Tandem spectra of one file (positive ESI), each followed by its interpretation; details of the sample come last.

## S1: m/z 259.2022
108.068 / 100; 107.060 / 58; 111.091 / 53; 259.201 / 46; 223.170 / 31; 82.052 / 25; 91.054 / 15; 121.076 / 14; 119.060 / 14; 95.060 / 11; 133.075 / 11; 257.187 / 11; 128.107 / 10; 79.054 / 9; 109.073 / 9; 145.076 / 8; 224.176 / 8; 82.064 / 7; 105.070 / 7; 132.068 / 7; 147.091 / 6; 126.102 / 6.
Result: By mass alone: 111.091 C6H11N2+, 79.054 C6H7+. Ranked ion formulas (unconfirmed): C13H27N2O3+ 0.21. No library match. RT = 7.1 min

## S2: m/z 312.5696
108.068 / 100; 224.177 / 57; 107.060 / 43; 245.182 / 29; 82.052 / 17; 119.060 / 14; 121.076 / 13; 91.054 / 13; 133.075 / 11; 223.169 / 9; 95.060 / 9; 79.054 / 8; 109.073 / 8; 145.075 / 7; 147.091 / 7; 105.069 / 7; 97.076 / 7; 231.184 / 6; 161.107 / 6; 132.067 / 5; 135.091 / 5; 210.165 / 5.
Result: By mass alone: 107.060 C6H7N2+, 105.069 C8H9+, 97.076 C5H9N2+, 95.060 C5H7N2+, 91.054 C7H7+, 79.054 C6H7+. No confident formula. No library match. RT = 7.0 min

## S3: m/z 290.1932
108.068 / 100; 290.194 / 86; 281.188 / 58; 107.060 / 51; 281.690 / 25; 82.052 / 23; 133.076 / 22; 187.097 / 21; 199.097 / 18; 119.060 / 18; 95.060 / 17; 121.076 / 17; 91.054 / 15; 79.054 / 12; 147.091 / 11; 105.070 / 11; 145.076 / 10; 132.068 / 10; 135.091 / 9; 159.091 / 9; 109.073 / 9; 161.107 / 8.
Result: By mass alone: 105.070 C8H9+, 95.060 C5H7N2+, 91.054 C7H7+, 79.054 C6H7+. No confident formula. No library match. RT = 7.0 min

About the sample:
Species: Spongionella (sponge)
Sample metadata: method: C18 reversed phase, positive ESI, Bruker ImpactII Qq-TOF; extract: dichloromethane-methanol (1:1); setting: Solomon Islands; material: frozen sponge tissue
Dataset: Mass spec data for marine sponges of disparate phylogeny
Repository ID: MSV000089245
